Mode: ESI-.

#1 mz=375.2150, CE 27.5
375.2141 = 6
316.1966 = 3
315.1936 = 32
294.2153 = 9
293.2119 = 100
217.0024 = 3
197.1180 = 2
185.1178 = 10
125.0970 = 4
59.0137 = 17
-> Mass differences fit C2H4O2 to 315.1936. Fragments with one fitting formula: 59.0137 C2H3O2-.

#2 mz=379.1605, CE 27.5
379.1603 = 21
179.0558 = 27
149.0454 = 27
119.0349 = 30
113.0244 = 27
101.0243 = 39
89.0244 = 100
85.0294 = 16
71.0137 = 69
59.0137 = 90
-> Tentatively 3-Methyl-3-butenyl apiosyl-(1->6)-glucoside, C=C(C)CCOC1OC(COC2OCC(O)(CO)C2O)C(O)C(O)C1O or a related isomer (C16H28O10, [M-H]-). Likely class: Fatty Acyls. (p = 0.51).
Peaks: m/z 59.0137 C2H3O2- | m/z 71.0137 C3H3O2- | m/z 85.0294 C4H5O2- | m/z 89.0244 C3H5O3- | m/z 101.0243 C4H5O3- | m/z 113.0244 C5H5O3- | m/z 119.0349 C4H7O4- | m/z 149.0454 C5H9O5- | m/z 179.0558 C6H11O6- | m/z 379.1603 precursor
Chance of each structure for C16H28O10 [M-H]-: 3-Methyl-3-butenyl apiosyl-(1->6)-glucoside, C=C(C)CCOC1OC(COC2OCC(O)(CO)C2O)C(O)C(O)C1O (0.10) | none of these (0.90)

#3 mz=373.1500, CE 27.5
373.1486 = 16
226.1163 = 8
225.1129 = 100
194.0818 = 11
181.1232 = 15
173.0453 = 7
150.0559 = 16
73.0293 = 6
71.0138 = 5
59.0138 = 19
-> Fragments with one fitting formula: 73.0293 C3H5O2-, 59.0138 C2H3O2-.

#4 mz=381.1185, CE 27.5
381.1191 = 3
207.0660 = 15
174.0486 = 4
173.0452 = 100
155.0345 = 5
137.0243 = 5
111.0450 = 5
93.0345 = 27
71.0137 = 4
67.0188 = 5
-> Ion C18H21O9-, likely [M-H]- of C18H22O9; structure open. (p = 0.80).
Peaks: m/z 67.0188 C4H3O- | m/z 93.0345 C6H5O- | m/z 111.0450 C6H7O2- | m/z 137.0243 C7H5O3- | m/z 155.0345 C7H7O4- | m/z 173.0452 C7H9O5- | m/z 207.0660 C11H11O4- | m/z 381.1191 precursor

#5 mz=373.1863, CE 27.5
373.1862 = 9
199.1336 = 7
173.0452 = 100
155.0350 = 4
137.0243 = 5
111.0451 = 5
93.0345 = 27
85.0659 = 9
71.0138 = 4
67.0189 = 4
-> Fragments with one fitting formula: 93.0345 C6H5O-, 85.0659 C5H9O-. Possible markers: 93.0345 (phenolate).

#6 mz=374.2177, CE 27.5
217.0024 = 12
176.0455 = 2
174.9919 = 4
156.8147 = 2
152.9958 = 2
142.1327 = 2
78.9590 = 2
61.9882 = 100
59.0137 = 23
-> Fragments with one fitting formula: 59.0137 C2H3O2-. Tentative formulas, best first: C18H32NO7- 0.46.

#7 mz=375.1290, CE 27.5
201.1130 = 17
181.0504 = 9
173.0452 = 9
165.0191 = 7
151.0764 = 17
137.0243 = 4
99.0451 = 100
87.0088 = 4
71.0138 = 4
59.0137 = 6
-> Ion C16H23O10-, likely [M-H]- of C16H24O10; structure open. (p = 0.75).
Peaks: m/z 59.0137 C2H3O2- | m/z 71.0138 C3H3O2- | m/z 99.0451 C5H7O2- | m/z 137.0243 C7H5O3- | m/z 151.0764 C9H11O2- | m/z 165.0191 C8H5O4- | m/z 173.0452 C7H9O5- | m/z 181.0504 C9H9O4- | m/z 201.1130 C10H17O4-

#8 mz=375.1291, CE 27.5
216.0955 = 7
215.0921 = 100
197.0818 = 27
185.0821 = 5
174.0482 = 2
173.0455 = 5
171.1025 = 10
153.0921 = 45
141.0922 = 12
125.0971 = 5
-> Best ion formula, uncertain: C16H23O10-. (p = 0.70).
Peaks: m/z 125.0971 C8H13O- | m/z 141.0922 C8H13O2- | m/z 153.0921 C9H13O2- | m/z 171.1025 C9H15O3- | m/z 173.0455 C7H9O5- | m/z 185.0821 C9H13O4- | m/z 197.0818 C10H13O4- | m/z 215.0921 C10H15O5-

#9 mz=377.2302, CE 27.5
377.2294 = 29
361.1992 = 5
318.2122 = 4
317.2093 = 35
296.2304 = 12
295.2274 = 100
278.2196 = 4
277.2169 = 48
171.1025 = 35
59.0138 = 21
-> Mass differences fit C2H4O2 to 317.2093. Fragments with one fitting formula: 59.0138 C2H3O2-.

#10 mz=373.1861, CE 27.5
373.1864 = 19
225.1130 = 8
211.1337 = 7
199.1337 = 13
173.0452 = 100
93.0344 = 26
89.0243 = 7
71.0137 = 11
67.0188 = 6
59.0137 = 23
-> Fragments with one fitting formula: 93.0344 C6H5O-, 89.0243 C3H5O3-, 71.0137 C3H3O2-, 67.0188 C4H3O-, 59.0137 C2H3O2-. Possible markers: 93.0344 (phenolate).

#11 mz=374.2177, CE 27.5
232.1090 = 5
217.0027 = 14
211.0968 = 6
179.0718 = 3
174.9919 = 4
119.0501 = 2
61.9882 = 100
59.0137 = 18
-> Fragments with one fitting formula: 59.0137 C2H3O2-. Tentative formulas, best first: C18H32NO7- 0.40.

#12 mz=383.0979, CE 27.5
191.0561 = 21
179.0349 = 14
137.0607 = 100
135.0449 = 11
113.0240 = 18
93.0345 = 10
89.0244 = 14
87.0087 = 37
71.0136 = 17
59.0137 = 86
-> Fragments with one fitting formula: 93.0345 C6H5O-, 89.0244 C3H5O3-, 87.0087 C3H3O3-, 71.0136 C3H3O2-, 59.0137 C2H3O2-. Tentative formulas, best first: C11H20N4O9P- 0.31.

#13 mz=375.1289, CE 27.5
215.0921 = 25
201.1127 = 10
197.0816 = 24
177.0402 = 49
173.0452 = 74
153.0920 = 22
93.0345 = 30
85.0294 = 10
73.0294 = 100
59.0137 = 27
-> Fragments with one fitting formula: 93.0345 C6H5O-, 85.0294 C4H5O2-, 73.0294 C3H5O2-, 59.0137 C2H3O2-. Possible markers: 93.0345 (phenolate).

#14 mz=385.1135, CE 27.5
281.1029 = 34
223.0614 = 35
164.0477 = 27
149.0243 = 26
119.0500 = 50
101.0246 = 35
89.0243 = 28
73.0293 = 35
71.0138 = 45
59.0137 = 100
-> Tentatively O=C(O)CC(=O)OCC1OC(OCCc2ccc(O)cc2)C(O)C(O)C1O or a related isomer (C17H22O10, [M-H]-). (p = 0.52).
Peaks: m/z 59.0137 C2H3O2- | m/z 71.0138 C3H3O2- | m/z 73.0293 C3H5O2- | m/z 89.0243 C3H5O3- | m/z 101.0246 C4H5O3- | m/z 119.0500 C8H7O- | m/z 149.0243 C8H5O3- | m/z 164.0477 C9H8O3-• | m/z 223.0614 C11H11O5- | m/z 281.1029 C14H17O6-
Chance of each structure for C17H22O10 [M-H]-: O=C(O)CC(=O)OCC1OC(OCCc2ccc(O)cc2)C(O)C(O)C1O (0.52) | none of these (0.48)

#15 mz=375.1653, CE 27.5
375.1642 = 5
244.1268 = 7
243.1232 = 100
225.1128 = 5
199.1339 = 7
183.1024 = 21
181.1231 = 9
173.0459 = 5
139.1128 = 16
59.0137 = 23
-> Ion C17H27O9-, likely [M-H]- of C17H28O9; structure open.

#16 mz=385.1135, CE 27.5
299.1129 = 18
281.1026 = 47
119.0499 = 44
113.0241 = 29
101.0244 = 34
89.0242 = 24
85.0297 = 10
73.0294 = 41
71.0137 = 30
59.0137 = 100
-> Tentatively O=C(O)CC(=O)OCC1OC(OCCc2ccc(O)cc2)C(O)C(O)C1O or a related isomer (C17H22O10, [M-H]-). (p = 0.53).
Peaks: m/z 59.0137 C2H3O2- | m/z 71.0137 C3H3O2- | m/z 73.0294 C3H5O2- | m/z 85.0297 C4H5O2- | m/z 89.0242 C3H5O3- | m/z 101.0244 C4H5O3- | m/z 113.0241 C5H5O3- | m/z 119.0499 C8H7O-
Chance of each structure for C17H22O10 [M-H]-: O=C(O)CC(=O)OCC1OC(OCCc2ccc(O)cc2)C(O)C(O)C1O (0.53) | none of these (0.47)

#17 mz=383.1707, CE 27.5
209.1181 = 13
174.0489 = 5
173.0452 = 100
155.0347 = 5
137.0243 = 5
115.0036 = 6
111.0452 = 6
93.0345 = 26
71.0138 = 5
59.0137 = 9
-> Best ion formula, uncertain: C19H27O8-. (p = 0.69).
Peaks: m/z 59.0137 C2H3O2- | m/z 71.0138 C3H3O2- | m/z 93.0345 C6H5O- | m/z 111.0452 C6H7O2- | m/z 115.0036 C4H3O4- | m/z 137.0243 C7H5O3- | m/z 155.0347 C7H7O4- | m/z 173.0452 C7H9O5- | m/z 209.1181 C12H17O3-

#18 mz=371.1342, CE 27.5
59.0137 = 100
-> Best ion formula, uncertain: C17H23O9-. (p = 0.71).
Peaks: m/z 59.0137 C2H3O2-

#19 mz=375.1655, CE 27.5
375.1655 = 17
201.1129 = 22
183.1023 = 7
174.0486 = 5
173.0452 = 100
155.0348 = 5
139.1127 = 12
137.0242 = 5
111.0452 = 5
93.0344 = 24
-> Best ion formula, uncertain: C17H27O9-. (p = 0.88).
Peaks: m/z 93.0344 C6H5O- | m/z 111.0452 C6H7O2- | m/z 137.0242 C7H5O3- | m/z 139.1127 C9H15O- | m/z 155.0348 C7H7O4- | m/z 173.0452 C7H9O5- | m/z 183.1023 C10H15O3- | m/z 201.1129 C10H17O4- | m/z 375.1655 precursor

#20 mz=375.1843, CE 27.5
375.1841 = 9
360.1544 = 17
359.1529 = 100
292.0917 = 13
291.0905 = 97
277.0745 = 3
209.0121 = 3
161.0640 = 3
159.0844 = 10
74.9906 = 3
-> Tentative formulas, best first: C20H28N2O3P- 0.50.

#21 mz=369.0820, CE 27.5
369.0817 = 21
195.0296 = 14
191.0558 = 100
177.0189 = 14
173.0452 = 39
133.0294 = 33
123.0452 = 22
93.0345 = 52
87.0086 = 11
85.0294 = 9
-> Tentatively O=C(C=Cc1ccc(O)c(O)c1O)OC1CC(O)(C(=O)O)CC(O)C1O or a related isomer (C16H18O10, [M-H]-). (p = 0.51).
Peaks: m/z 85.0294 C4H5O2- | m/z 87.0086 C3H3O3- | m/z 93.0345 C6H5O- | m/z 123.0452 C7H7O2- | m/z 133.0294 C8H5O2- | m/z 173.0452 C7H9O5- | m/z 177.0189 C9H5O4- | m/z 191.0558 C7H11O6- | m/z 195.0296 C9H7O5- | m/z 369.0817 precursor

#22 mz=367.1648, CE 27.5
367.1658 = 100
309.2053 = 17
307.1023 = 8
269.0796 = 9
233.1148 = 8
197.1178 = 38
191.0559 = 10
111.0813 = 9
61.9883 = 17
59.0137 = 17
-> Fragments with one fitting formula: 111.0813 C7H11O-, 59.0137 C2H3O2-.

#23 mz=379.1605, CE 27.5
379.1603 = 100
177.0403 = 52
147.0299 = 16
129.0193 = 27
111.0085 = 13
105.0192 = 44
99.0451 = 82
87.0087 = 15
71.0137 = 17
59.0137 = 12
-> Best ion formula, uncertain: C16H27O10-. (p = 0.60).
Peaks: m/z 59.0137 C2H3O2- | m/z 71.0137 C3H3O2- | m/z 87.0087 C3H3O3- | m/z 99.0451 C5H7O2- | m/z 105.0192 C3H5O4- | m/z 111.0085 C5H3O3- | m/z 129.0193 C5H5O4- | m/z 147.0299 C5H7O5- | m/z 177.0403 C6H9O6- | m/z 379.1603 precursor

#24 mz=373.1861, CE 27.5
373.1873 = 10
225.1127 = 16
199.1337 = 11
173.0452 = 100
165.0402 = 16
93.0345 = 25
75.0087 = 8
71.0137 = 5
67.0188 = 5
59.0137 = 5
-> Fragments with one fitting formula: 93.0345 C6H5O-, 75.0087 C2H3O3-, 71.0137 C3H3O2-, 67.0188 C4H3O-. Possible markers: 93.0345 (phenolate).

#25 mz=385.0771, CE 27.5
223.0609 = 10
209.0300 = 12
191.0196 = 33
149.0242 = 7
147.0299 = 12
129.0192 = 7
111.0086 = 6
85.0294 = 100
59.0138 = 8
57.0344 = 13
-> Likely O-Feruloylgalactaric acid, COc1cc(C=CC(=O)OC(C(=O)O)C(O)C(O)C(O)C(=O)O)ccc1O (C16H18O11, [M-H]-). Likely class: Organooxygen compounds. (p = 0.81).
Peaks: m/z 57.0344 C3H5O- | m/z 59.0138 C2H3O2- acetate or sugar cross-ring ion | m/z 85.0294 C4H5O2- | m/z 111.0086 C5H3O3- | m/z 129.0192 C5H5O4- | m/z 147.0299 C5H7O5- | m/z 149.0242 C8H5O3- | m/z 191.0196 C6H7O7- (*C(C(=O)O)C(O)C(O)C(O)C(=O)O) | m/z 209.0300 C6H9O8- (*OC(C(=O)O)C(O)C(O)C(O)C(=O)O) | m/z 223.0609 C11H11O5-
Chance of each structure for C16H18O11 [M-H]-: O-Feruloylgalactaric acid, COc1cc(C=CC(=O)OC(C(=O)O)C(O)C(O)C(O)C(=O)O)ccc1O (0.81) | none of these (0.19)

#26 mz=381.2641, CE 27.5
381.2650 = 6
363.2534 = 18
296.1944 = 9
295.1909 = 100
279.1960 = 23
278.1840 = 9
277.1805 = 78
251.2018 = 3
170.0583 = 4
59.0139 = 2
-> Ion C22H37O5-, likely [M-H]- of C22H38O5; structure open.

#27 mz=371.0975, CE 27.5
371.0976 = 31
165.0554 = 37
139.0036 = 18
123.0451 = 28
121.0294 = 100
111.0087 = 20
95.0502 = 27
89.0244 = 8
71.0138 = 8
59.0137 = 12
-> Tentatively C=CC1C(OC2OC(CO)C(O)C(O)C2O)OC=C2C(=O)OC(=O)CC21 or a related isomer (C16H20O10, [M-H]-). (p = 0.51).
Peaks: m/z 59.0137 C2H3O2- | m/z 71.0138 C3H3O2- | m/z 89.0244 C3H5O3- | m/z 95.0502 C6H7O- | m/z 111.0087 C5H3O3- | m/z 121.0294 C7H5O2- | m/z 123.0451 C7H7O2- | m/z 165.0554 C9H9O3- | m/z 371.0976 precursor
Chance of each structure for C16H20O10 [M-H]-: C=CC1C(OC2OC(CO)C(O)C(O)C2O)OC=C2C(=O)OC(=O)CC21 (0.35) | none of these (0.65)

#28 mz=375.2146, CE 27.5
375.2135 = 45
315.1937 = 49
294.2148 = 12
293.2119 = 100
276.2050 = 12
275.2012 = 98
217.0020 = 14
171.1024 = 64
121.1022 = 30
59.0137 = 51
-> Mass differences fit C2H4O2 to 315.1937. Fragments with one fitting formula: 121.1022 C9H13-, 59.0137 C2H3O2-.

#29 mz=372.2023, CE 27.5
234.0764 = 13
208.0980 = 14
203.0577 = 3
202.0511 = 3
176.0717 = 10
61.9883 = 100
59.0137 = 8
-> Tentative formulas, best first: C18H30NO7- 0.72. Assuming C18H30NO7-: fragment formulas: 208.0980 C11H14NO3-, 176.0717 C10H10NO2-, 59.0137 C2H3O2-.

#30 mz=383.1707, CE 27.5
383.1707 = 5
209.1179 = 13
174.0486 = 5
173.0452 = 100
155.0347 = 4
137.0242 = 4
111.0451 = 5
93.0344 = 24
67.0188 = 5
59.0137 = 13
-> Best ion formula, uncertain: C19H27O8-. Likely class: Organooxygen compounds. (p = 0.69).
Peaks: m/z 59.0137 C2H3O2- | m/z 67.0188 C4H3O- | m/z 93.0344 C6H5O- | m/z 111.0451 C6H7O2- | m/z 137.0242 C7H5O3- | m/z 155.0347 C7H7O4- | m/z 173.0452 C7H9O5- | m/z 209.1179 C12H17O3- | m/z 383.1707 precursor

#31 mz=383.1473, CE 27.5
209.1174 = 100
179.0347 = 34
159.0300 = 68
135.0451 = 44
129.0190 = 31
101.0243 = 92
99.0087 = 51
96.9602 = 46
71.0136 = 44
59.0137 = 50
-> Fragments with one fitting formula: 101.0243 C4H5O3-, 99.0087 C4H3O3-, 71.0136 C3H3O2-, 59.0137 C2H3O2-.

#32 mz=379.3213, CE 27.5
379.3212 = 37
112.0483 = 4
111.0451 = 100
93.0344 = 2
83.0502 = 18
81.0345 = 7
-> Tentative formulas, best first: C24H43O3- 0.84. If right, neutral C24H44O3, [M-H]-. Assuming C24H43O3-: peaks explained: 111.0451 C6H7O2-, 83.0502 C5H7O-, 81.0345 C5H5O-.

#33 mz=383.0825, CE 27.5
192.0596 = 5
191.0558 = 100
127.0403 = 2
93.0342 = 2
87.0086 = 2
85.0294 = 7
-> Best ion formula, uncertain: C13H19O13-. (p = 0.65).
Peaks: m/z 85.0294 C4H5O2- | m/z 191.0558 C7H11O6-

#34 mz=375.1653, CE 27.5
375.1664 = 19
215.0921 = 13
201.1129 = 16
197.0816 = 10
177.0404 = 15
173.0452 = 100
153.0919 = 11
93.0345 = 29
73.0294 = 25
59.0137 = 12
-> Ion C17H27O9-, likely [M-H]- of C17H28O9; structure open. (p = 0.84).
Peaks: m/z 59.0137 C2H3O2- | m/z 73.0294 C3H5O2- | m/z 93.0345 C6H5O- | m/z 153.0919 C9H13O2- | m/z 173.0452 C7H9O5- | m/z 177.0404 C6H9O6- | m/z 197.0816 C10H13O4- | m/z 201.1129 C10H17O4- | m/z 215.0921 C10H15O5- | m/z 375.1664 precursor
Chance of each structure for C17H28O9 [M-H]-: O=C(O)CCCCCCCCC(=O)OC1CC(O)(C(=O)O)CC(O)C1O (in silico) (0.12) | none of these (0.88)

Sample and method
Source given for the study: Osmanthus fragrans
MS platform: Q Exactive
Project: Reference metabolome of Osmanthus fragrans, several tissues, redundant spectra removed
